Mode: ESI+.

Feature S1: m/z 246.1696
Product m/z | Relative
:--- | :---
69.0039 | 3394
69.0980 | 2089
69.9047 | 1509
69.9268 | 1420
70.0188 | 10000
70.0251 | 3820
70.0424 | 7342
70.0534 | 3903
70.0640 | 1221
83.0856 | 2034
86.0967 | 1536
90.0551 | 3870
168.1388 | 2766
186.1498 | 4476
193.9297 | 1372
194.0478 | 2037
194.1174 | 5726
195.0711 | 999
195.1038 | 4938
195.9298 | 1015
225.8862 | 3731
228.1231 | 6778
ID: Tentative composition C12H24NO4+.

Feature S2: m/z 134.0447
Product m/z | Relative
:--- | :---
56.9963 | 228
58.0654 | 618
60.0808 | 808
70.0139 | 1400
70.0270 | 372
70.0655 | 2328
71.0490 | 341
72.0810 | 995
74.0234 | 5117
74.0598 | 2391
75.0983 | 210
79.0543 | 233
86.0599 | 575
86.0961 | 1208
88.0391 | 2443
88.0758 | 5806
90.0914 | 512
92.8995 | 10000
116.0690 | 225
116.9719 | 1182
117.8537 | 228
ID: The ion is C4H8NO4+. Some main peaks are unassigned, so the spectrum may be mixed.

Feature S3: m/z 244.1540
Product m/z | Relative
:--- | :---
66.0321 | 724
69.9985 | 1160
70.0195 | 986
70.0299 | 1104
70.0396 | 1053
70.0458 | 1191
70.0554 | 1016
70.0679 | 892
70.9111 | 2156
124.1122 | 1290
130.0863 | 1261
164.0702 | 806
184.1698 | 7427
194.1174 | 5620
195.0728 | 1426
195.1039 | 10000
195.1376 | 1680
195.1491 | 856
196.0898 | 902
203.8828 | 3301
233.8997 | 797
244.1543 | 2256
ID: Tentative composition C12H22NO4+.

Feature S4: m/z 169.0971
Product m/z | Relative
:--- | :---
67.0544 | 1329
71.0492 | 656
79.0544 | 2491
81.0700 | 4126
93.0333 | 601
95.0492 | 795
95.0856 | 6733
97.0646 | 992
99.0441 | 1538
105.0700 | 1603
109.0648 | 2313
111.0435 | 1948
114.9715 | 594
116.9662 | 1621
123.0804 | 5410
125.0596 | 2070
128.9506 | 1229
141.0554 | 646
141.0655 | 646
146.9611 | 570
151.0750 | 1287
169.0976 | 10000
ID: Ion C8H13N2O2+, likely [M+H]+ of C8H12N2O2; structure open. (p = 0.83).
Assigned peaks: 169.0976 C8H13N2O2+ precursor; 141.0655 C6H9N2O2+ (loss of C2H4); 125.0596 C7H9O2+ (loss of CH4N2); 111.0435 C6H7O2+ (loss of C2H6N2); 109.0648 C7H9O+ (loss of CH4N2O); 99.0441 C5H7O2+ (loss of C3H6N2); 97.0646 C6H9O+ (loss of C2H4N2O); 95.0856 C7H11+ (loss of CH2N2O2); 95.0492 C6H7O+ (loss of C2H6N2O); 93.0333 C6H5O+ (loss of C2H8N2O); 81.0700 C6H9+ (loss of C2H4N2O2); 79.0544 C6H7+ (loss of C2H6N2O2); 71.0492 C4H7O+ (loss of C4H6N2O); 67.0544 C5H7+

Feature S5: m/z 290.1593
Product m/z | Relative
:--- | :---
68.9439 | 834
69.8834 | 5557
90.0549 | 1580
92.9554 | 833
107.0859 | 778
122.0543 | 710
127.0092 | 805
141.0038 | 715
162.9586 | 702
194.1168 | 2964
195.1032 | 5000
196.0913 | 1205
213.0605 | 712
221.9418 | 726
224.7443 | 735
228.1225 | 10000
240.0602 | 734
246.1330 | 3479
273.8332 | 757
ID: Tentative composition C13H24NO6+. (p = 0.65).
Assigned peaks: 246.1330 C11H20NO5+ (loss of C2H4O); 228.1225 C11H18NO4+ (loss of C2H6O2); 194.1168 C11H16NO2+ (loss of C2H8O4); 107.0859 C8H11+; 90.0549 C3H8NO2+

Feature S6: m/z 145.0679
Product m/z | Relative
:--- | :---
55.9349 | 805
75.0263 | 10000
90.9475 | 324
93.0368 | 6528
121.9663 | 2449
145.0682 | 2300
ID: Tentative formulas, best first: C7H13OS+, score 0.52. Under C7H13OS+: fragments: 93.0368 C3H9OS+, 75.0263 C3H7S+.

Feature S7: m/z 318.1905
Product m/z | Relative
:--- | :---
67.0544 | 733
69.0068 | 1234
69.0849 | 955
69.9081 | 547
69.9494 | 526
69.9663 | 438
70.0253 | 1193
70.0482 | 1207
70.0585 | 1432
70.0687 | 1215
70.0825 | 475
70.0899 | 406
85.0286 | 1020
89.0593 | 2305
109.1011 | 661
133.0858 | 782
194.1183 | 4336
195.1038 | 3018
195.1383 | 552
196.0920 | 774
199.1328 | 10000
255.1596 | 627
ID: Tentative composition C15H28NO6+.

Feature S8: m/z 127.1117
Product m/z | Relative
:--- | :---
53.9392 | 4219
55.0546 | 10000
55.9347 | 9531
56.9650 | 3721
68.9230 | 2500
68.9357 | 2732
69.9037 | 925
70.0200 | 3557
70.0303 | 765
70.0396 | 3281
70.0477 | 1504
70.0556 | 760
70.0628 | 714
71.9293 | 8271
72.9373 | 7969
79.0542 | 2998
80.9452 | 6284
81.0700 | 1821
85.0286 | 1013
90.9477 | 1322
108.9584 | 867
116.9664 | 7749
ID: Ion C8H15O+, likely [M+H]+ of C8H14O; structure open. Some main peaks are unassigned, so the spectrum may be mixed.

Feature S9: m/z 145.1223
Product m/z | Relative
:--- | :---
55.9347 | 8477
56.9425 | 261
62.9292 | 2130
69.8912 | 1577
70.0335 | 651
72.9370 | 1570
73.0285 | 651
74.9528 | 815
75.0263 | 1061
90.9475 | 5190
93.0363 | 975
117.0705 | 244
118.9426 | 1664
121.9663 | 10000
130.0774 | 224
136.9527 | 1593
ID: Tentative composition C8H17O2+. Some main peaks are unassigned, so the spectrum may be mixed.

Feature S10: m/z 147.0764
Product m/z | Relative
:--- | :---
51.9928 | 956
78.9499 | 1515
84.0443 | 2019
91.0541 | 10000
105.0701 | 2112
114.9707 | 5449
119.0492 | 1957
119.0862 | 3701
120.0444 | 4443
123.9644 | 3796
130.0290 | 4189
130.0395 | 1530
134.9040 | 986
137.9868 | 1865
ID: Tentative composition C5H11N2O3+. Some main peaks are unassigned, so the spectrum may be mixed.

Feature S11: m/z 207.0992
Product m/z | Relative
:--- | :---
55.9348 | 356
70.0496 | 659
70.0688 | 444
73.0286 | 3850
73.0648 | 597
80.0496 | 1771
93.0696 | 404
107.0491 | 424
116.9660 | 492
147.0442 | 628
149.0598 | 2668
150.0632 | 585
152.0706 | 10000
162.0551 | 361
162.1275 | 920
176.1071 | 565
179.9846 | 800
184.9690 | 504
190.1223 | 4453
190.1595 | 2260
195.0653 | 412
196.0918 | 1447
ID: By mass alone: 152.0706 C8H10NO2+, 73.0648 C4H9O+, 73.0286 C3H5O2+.

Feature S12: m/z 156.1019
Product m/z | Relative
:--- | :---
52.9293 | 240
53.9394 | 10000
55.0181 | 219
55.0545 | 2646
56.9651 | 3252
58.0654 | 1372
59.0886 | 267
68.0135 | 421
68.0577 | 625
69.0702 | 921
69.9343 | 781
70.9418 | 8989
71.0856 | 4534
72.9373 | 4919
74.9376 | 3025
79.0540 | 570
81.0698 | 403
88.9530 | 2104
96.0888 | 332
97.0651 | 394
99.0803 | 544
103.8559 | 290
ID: Tentative composition C8H14NO2+. Some main peaks are unassigned, so the spectrum may be mixed.

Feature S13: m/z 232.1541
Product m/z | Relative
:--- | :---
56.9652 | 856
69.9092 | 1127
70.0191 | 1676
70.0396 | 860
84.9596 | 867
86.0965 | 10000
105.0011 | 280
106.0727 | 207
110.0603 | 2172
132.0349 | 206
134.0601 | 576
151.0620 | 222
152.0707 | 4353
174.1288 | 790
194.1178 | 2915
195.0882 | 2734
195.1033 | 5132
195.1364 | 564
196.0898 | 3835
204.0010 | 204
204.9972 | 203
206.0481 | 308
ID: The ion is C11H22NO4+.

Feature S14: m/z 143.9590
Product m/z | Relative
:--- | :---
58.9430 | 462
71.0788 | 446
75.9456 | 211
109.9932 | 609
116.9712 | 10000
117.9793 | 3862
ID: Likely inorganic or metal-containing ion. (p = 0.80).

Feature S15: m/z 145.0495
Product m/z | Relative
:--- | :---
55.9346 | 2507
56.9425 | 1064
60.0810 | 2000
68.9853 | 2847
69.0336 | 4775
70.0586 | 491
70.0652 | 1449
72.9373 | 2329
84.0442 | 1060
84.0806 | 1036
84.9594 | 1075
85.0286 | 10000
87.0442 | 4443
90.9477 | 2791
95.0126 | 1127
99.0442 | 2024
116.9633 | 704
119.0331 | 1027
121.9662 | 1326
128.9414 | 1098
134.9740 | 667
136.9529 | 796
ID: Mass differences fit CH2O2 to 99.0442, C2H4O2 to 85.0286. By mass alone: 99.0442 C5H7O2+, 87.0442 C4H7O2+, 85.0286 C4H5O2+, 84.0442 C4H6NO+, 69.0336 C4H5O+.

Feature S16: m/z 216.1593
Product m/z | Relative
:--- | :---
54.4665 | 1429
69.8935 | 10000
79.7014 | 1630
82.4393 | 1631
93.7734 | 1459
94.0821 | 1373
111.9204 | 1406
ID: Tentative composition C11H22NO3+. Some main peaks are unassigned, so the spectrum may be mixed.

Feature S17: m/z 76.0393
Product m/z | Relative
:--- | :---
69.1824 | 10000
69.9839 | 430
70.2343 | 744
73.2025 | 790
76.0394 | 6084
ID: The ion is C2H6NO2+. Some main peaks are unassigned, so the spectrum may be mixed.

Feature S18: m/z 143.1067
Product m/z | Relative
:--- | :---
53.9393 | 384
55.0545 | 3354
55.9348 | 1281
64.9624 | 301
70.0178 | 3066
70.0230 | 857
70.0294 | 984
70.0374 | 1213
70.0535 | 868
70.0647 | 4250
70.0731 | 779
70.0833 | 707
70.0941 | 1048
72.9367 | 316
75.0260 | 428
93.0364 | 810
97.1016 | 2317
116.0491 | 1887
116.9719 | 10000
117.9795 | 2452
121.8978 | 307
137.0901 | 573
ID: Mass differences fit CH2O2 to 97.1016. By mass alone: 97.1016 C7H13+, 70.0647 C4H8N+, 70.0294 C3H4NO+, 55.0545 C4H7+.

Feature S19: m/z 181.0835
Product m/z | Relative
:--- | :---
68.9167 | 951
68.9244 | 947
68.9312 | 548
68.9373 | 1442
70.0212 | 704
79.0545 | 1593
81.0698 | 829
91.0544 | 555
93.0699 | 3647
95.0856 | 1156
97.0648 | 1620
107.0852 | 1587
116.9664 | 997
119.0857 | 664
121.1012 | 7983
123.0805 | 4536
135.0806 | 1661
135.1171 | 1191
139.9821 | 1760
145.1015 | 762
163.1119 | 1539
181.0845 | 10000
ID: Tentative composition C8H14NaO3+.

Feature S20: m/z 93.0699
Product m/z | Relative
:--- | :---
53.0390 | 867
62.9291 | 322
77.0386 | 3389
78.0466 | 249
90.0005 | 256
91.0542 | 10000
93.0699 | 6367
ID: The ion is C7H9+.

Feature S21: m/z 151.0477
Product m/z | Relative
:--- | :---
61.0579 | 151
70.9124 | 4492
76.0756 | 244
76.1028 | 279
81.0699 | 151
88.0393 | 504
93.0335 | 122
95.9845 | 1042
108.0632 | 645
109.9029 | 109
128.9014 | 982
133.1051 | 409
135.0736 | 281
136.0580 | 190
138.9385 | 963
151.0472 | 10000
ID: By mass alone: 88.0393 C3H6NO2+.

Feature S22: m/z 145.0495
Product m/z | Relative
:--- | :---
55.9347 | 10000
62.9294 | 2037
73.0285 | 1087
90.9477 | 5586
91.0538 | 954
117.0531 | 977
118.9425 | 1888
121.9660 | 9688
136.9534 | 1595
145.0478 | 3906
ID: Tentative composition C6H9O4+. Some main peaks are unassigned, so the spectrum may be mixed.
